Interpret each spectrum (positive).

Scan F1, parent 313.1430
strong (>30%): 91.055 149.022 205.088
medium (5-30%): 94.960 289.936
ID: Composition C19H21O4+; not identified further. A better scan would help confirm this. Eluted at 3.0 min.

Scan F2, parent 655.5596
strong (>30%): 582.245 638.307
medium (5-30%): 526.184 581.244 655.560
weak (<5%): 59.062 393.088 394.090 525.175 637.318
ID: Best ion formula, uncertain: C38H75N2O6+. Another ion of the same compound would help confirm this. Some main peaks are unassigned, so the spectrum may be mixed. Eluted at 2.9 min.

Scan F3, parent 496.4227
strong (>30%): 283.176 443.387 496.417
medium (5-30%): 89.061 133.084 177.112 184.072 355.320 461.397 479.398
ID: Mass differences fit NH3 to 479.398. Low-mass fragments fit 89.061 C4H9O2+. Often a marker: 89.061 (polyethylene glycol unit); isomers are possible. No confident formula. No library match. Eluted at 3.0 min.

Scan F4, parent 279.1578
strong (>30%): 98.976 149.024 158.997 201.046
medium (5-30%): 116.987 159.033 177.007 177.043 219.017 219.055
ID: Likely calcium adduct ion: CaC10H27N2O4+. Estimated probability 0.73. Eluted at 3.1 min.

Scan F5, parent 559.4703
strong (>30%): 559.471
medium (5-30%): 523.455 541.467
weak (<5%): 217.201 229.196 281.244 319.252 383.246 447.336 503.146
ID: Best ion formula, uncertain: C36H63O4+. Another ion of the same compound would help confirm this. Eluted at 3.2 min.

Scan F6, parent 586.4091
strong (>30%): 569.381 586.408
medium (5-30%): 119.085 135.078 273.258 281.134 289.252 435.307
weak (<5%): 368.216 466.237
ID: Low-mass fragments fit 119.085 C9H11+. Tentative formulas, best first: C30H56N3O8+ 0.10. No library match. Eluted at 3.3 min.

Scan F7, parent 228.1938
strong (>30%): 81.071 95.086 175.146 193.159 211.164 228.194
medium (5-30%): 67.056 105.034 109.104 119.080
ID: No confident formula. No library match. Eluted at 3.0 min.

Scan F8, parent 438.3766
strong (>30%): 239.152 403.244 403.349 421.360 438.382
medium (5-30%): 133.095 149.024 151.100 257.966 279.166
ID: Composition C23H52NO6+; not identified further. A better scan would help confirm this. Eluted at 3.1 min.

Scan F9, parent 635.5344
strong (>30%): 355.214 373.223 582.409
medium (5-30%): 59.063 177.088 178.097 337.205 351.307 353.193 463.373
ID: Best ion formula, uncertain: C38H71N2O5+. Another ion of the same compound would help confirm this. Eluted at 3.2 min.

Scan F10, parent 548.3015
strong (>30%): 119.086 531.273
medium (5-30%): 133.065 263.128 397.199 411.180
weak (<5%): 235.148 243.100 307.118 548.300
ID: Ion C33H42NO6+, likely [M+NH4]+ of C33H38O6; structure open. Estimated probability 0.90. Eluted at 2.6 min.
Annotated peaks: 548.300: C33H42NO6+ (precursor) | 531.273: C33H39O6+ loss of NH3 | 411.180: C24H27O6+ | 397.199: C24H29O5+ | 307.118: C16H19O6+ | 263.128: C15H19O4+ | 133.065: C9H9O+ | 119.086: C9H11+

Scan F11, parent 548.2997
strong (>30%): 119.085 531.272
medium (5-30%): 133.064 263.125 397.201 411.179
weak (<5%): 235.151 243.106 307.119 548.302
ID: Ion C33H42NO6+, likely [M+NH4]+ of C33H38O6; structure open. Estimated probability 0.90. Eluted at 3.1 min.
Annotated peaks: 548.302: C33H42NO6+ (precursor) | 531.272: C33H39O6+ loss of NH3 | 411.179: C24H27O6+ | 397.201: C24H29O5+ | 307.119: C16H19O6+ | 133.064: C9H9O+ | 119.085: C9H11+

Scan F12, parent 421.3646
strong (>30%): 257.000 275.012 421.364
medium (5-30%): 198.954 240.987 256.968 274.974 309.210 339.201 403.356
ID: Best ion formula, uncertain: C25H50NaO3+. Another ion of the same compound would help confirm this. Eluted at 3.3 min.

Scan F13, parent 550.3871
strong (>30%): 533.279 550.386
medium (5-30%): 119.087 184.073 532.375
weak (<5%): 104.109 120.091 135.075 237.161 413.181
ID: Composition C28H57NO7P+; not identified further. Eluted at 2.6 min.

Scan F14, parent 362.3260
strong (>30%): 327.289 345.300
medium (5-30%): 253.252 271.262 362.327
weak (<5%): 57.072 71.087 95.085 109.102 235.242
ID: Likely the lipid MG 17:0 (C20H40O4, [M+NH4]+). Estimated probability 0.83. Eluted at 3.2 min.
Annotated peaks: 362.327: C20H44NO4+ (precursor) | 345.300: C20H41O4+ loss of NH3 | 327.289: C20H39O3+ loss of H2O + NH3 | 271.262: C17H35O2+ loss of C3H9NO2 | 253.252: C17H33O+ | 95.085: C7H11+

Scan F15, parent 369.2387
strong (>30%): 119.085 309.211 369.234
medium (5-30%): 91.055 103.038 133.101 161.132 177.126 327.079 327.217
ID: Low-mass fragments fit 161.132 C12H17+, 133.101 C10H13+, 103.038 C4H7O3+, 91.055 C7H7+. No confident formula. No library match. Eluted at 2.5 min.

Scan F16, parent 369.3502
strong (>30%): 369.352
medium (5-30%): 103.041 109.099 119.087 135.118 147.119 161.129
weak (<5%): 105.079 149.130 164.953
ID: Best ion formula, uncertain: C27H45+. Eluted at 3.0 min.

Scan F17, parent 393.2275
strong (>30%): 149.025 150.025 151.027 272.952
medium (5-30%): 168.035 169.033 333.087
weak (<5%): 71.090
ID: Best ion formula, uncertain: C22H33O6+. A better scan would help confirm this. Some main peaks are unassigned, so the spectrum may be mixed. Eluted at 3.4 min.

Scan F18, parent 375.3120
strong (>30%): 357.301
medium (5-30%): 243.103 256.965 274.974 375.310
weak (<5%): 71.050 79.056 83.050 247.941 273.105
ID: Ion C21H43O5+, likely [M+H]+ of C21H42O5; structure open. A better scan would help confirm this. Estimated probability 0.84. Eluted at 2.6 min.
Annotated peaks: 375.310: C21H43O5+ (precursor) | 357.301: C21H41O4+ loss of H2O
Structure candidates for C21H42O5 [M+H]+, most likely first: [3-hydroxy-2,2-bis(hydroxymethyl)propyl] hexadecanoate, CCCCCCCCCCCCCCCC(=O)OCC(CO)(CO)CO, p=16% | other, p=84%

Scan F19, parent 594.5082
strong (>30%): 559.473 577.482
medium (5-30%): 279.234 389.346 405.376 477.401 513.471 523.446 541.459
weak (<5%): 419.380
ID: Best ion formula, uncertain: C36H68NO5+. Another ion of the same compound would help confirm this. Estimated probability 0.89. Eluted at 3.2 min.
Annotated peaks: 577.482: C36H65O5+ loss of NH3 | 559.473: C36H63O4+ loss of H2O + NH3 | 541.459: C36H61O3+ loss of 2 H2O + NH3

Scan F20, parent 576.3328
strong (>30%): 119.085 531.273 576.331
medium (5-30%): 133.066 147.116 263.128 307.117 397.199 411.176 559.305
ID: Mass differences fit NH3 to 559.305. Low-mass fragments fit 147.116 C11H15+, 119.085 C9H11+. No confident formula. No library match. Eluted at 2.9 min.

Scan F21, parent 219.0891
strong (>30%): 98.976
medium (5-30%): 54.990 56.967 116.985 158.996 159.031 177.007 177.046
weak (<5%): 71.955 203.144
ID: Reads as metal adduct ion. Estimated probability 0.71. Eluted at 2.6 min.

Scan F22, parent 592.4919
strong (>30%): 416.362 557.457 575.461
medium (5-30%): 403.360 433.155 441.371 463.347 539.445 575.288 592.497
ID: Best ion formula, uncertain: C36H66NO5+. A better scan would help confirm this. Eluted at 3.0 min.

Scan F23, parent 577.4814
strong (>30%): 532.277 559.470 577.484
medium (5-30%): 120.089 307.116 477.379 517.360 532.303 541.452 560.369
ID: Best ion formula, uncertain: C36H65O5+. A better scan would help confirm this. Estimated probability 0.78. Eluted at 3.1 min.
Annotated peaks: 577.484: C36H65O5+ (precursor) | 559.470: C36H63O4+ loss of H2O

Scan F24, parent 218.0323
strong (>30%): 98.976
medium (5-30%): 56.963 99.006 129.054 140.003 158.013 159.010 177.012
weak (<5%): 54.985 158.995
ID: Likely calcium adduct ion: CaC6H12NO5+. Estimated probability 0.62. Eluted at 3.0 min.

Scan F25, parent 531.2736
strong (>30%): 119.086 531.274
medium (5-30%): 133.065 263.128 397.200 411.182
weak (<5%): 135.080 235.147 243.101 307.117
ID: Best ion formula, uncertain: C33H39O6+. Another ion of the same compound would help confirm this. Estimated probability 0.52. Eluted at 2.9 min.
Annotated peaks: 531.274: C33H39O6+ (precursor) | 411.182: C24H27O6+ | 397.200: C24H29O5+ | 307.117: C16H19O6+ | 263.128: C15H19O4+ | 235.147: C18H19+ | 133.065: C9H9O+ | 119.086: C9H11+

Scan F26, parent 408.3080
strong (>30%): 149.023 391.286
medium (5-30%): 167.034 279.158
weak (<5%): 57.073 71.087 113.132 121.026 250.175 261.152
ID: Ion C24H42NO4+, likely [M+NH4]+ of C24H38O4; structure open. Class: Benzene and substituted derivatives. Estimated probability 0.87. Eluted at 3.4 min.
Annotated peaks: 391.286: C24H39O4+ loss of NH3 | 279.158: C16H23O4+ | 167.034: C8H7O4+ | 149.023: C8H5O3+
Structure candidates for C24H38O4 [M+NH4]+, most likely first: Bis(2-ethylhexyl) terephthalate, CCCCC(CC)COC(=O)c1ccc(C(=O)OCC(CC)CCCC)cc1, p=30% | bis(2-ethylhexyl) benzene-1,3-dicarboxylate, CCCCC(CC)COC(=O)c1cccc(C(=O)OCC(CC)CCCC)c1, p=9% | dioctyl benzene-1,4-dicarboxylate, CCCCCCCCOC(=O)c1ccc(C(=O)OCCCCCCCC)cc1, p=6% | bis(6-methylheptyl) benzene-1,3-dicarboxylate, CC(C)CCCCCOC(=O)c1cccc(C(=O)OCCCCCC(C)C)c1, p=4% | dioctyl benzene-1,3-dicarboxylate, CCCCCCCCOC(=O)c1cccc(C(=O)OCCCCCCCC)c1, p=4% | other, p=47%

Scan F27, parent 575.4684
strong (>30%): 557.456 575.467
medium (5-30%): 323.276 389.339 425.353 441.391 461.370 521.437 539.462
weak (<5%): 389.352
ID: Best ion formula, uncertain: C36H63O5+. A better scan would help confirm this. Estimated probability 0.81. Eluted at 2.6 min.
Annotated peaks: 575.467: C36H63O5+ (precursor) | 557.456: C36H61O4+ loss of H2O | 521.437: C36H57O2+ loss of 3 H2O | 441.391: C27H53O4+ | 389.339: C26H45O2+

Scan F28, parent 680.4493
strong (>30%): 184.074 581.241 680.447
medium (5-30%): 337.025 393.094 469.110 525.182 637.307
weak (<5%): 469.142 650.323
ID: Best ion formula, uncertain: C34H67NO10P+. Eluted at 2.6 min.

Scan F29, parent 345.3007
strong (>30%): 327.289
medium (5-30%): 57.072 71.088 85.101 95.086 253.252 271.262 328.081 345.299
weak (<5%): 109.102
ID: A weak lead: MG 17:0, C20H40O4, [M+H]+. Estimated probability 0.62. Eluted at 3.3 min.
Annotated peaks: 345.299: C20H41O4+ (precursor) | 327.289: C20H39O3+ loss of H2O | 271.262: C17H35O2+ loss of C3H6O2 | 253.252: C17H33O+ loss of C3H8O3 | 109.102: C8H13+ | 95.086: C7H11+ | 85.101: C6H13+

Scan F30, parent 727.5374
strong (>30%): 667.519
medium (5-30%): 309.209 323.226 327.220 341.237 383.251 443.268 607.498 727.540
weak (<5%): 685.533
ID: Mass differences fit C2H4O2 to 667.519. Tentative formulas, best first: C38H81O8P2+ 0.12. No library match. Eluted at 3.2 min.

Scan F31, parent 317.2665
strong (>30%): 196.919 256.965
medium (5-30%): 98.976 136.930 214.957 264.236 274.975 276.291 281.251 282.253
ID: Best ion formula, uncertain: C18H37O4+. A better scan would help confirm this. Some main peaks are unassigned, so the spectrum may be mixed. Eluted at 2.8 min.

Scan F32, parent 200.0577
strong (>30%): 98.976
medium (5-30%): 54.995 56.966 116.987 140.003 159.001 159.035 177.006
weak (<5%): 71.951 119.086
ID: Likely calcium adduct ion: CaC7H14NO3+. Estimated probability 0.58. Eluted at 3.1 min.

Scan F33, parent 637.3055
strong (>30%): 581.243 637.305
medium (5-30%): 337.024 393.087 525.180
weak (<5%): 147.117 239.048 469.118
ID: Best ion formula, uncertain: C33H51O8P2+. Another ion of the same compound would help confirm this. Estimated probability 0.76. Eluted at 2.6 min.
Annotated peaks: 637.305: C33H51O8P2+ (precursor) | 581.243: C29H43O8P2+ loss of C4H8 | 525.180: C25H35O8P2+ | 469.118: C21H27O8P2+ | 393.087: C15H23O8P2+ | 337.024: C11H15O8P2+

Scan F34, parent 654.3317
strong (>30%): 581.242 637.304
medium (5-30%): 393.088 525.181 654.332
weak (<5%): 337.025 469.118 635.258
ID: [M+NH4]+ of C33H50O8P2; best candidate, uncertain: CC(C)(C)c1ccc(OP2(=O)OCC3(CO2)COP(=O)(Oc2ccc(C(C)(C)C)cc2C(C)(C)C)OC3)c(C(C)(C)C)c1. Estimated probability 0.63. Eluted at 2.6 min.
Annotated peaks: 654.332: C33H54NO8P2+ (precursor) | 637.304: C33H51O8P2+ loss of NH3 | 581.242: C29H43O8P2+ loss of C4H11N | 525.181: C25H35O8P2+ | 393.088: C15H23O8P2+
Structure candidates for C33H50O8P2 [M+NH4]+, most likely first: CC(C)(C)c1ccc(OP2(=O)OCC3(CO2)COP(=O)(Oc2ccc(C(C)(C)C)cc2C(C)(C)C)OC3)c(C(C)(C)C)c1, p=63% | other, p=37%

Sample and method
Organism: Homo sapiens
Clinical group: metabolic syndrome
Material: plasma
Time: visit 4
Study: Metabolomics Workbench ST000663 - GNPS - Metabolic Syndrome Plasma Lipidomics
